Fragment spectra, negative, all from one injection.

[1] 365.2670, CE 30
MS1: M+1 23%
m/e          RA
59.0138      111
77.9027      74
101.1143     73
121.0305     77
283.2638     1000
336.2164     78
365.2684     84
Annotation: Ion formula probably C20H38NaO4-. Another ion of the same compound would help confirm this. RT = 21.6 min

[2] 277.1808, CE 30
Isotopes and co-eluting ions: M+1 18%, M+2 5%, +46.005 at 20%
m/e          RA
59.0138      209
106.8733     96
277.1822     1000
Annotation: The ion is C17H25O3-. A better scan would help confirm this. RT = 21.6 min

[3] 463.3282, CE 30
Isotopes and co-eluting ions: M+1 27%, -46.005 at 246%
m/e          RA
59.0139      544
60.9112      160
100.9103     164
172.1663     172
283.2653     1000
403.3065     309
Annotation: Ion formula probably C24H47O8-. A better scan would help confirm this. RT = 21.6 min

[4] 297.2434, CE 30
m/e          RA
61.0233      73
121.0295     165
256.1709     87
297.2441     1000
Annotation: The ion is C18H33O3-. A better scan would help confirm this. The spectrum may be mixed. RT = 21.6 min

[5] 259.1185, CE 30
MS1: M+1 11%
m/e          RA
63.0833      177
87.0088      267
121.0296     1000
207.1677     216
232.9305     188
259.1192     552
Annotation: The ion is C12H19O6-. A better scan would help confirm this. RT = 21.6 min

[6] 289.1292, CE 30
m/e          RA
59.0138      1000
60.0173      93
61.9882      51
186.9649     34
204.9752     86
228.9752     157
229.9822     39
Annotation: Ion formula probably C13H21O7-. Another ion of the same compound would help confirm this. The spectrum may be mixed. RT = 21.6 min

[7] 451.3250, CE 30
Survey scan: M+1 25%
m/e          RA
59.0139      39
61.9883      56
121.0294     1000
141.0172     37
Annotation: Tentative formulas, best first: C27H47O3S- (score 0.57, explains 67%). The first would be C27H48O3S as [M-H]-. RT = 21.6 min

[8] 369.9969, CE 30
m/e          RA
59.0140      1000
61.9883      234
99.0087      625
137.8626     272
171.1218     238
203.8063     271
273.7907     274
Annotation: Not annotated. The spectrum may be mixed. RT = 21.6 min

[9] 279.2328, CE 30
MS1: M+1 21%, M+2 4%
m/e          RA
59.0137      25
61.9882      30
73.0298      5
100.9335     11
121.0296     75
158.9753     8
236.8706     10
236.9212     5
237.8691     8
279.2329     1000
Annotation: The ion is C18H31O2-. RT = 21.7 min

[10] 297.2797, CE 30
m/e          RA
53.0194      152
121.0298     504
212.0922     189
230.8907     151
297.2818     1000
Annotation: Ion formula probably C19H37O2-. The spectrum may be mixed. RT = 21.7 min

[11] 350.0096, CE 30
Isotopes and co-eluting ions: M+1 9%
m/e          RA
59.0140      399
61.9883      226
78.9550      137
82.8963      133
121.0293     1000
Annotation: Tentative formulas, best first: C16H7F3NO3S- (score 0.15, explains 74%); C13H10N3O5P2- (score 0.11, explains 74%). RT = 21.7 min

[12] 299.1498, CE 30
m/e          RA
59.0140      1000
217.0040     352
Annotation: Ion formula probably C15H23O6-. A better scan would help confirm this. The spectrum may be mixed. RT = 21.7 min

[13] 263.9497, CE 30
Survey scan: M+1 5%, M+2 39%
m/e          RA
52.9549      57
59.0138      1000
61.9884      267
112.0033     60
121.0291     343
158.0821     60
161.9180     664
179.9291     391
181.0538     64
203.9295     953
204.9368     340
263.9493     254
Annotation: Reads as inorganic or metal-containing ion. A better scan would help confirm this. RT = 21.7 min

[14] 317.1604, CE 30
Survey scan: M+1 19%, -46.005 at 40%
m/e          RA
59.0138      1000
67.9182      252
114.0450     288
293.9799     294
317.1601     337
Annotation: Ion formula probably C15H25O7-. A better scan would help confirm this. RT = 21.7 min

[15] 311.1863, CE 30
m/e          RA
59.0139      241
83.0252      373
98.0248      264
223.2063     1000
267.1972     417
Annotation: Likely formula C17H28O5 ([M-H]-, ion C17H27O5-). A better scan would help confirm this. The spectrum may be mixed. RT = 21.7 min.
Structure candidates for C17H28O5 [M-H]-, most likely first: COC(C)(C)CCCC(C)CC=C(C(=O)O)C(C)=CC(=O)O 0.42; 5-oxo-2-(1-oxododecan-2-yl)oxolane-2-carboxylic acid, CCCCCCCCCCC(C=O)C1(C(=O)O)CCC(=O)O1 0.07; not listed 0.51

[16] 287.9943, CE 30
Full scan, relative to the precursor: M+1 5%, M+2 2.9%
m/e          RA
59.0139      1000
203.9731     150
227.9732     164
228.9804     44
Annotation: Tentative formulas, best first: C8H8N3O5P2- (score 0.51, explains 100%); C6H11NO8PS- (score 0.21, explains 90%). The first would be C8H9N3O5P2 as [M-H]-. Neutral losses: C2H4O2 to 227.9732. RT = 21.7 min

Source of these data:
Sample origin: Caenorhabditis elegans
Acquired on: Thermo Orbitrap ID-X Tribrid
Run details: material: whole worms (day 1 adults); genotype: osm-8(dr170) mutant; medium: NGM plates with OP50, 51 mM NaCl; time: day 1 adult; method: negative mode lipidomics, C18; chromatography: Reversed phase; Thermo Accucore Vanquish C18+ UHPLC (100 x 2.1mm, 1.5um)
Title: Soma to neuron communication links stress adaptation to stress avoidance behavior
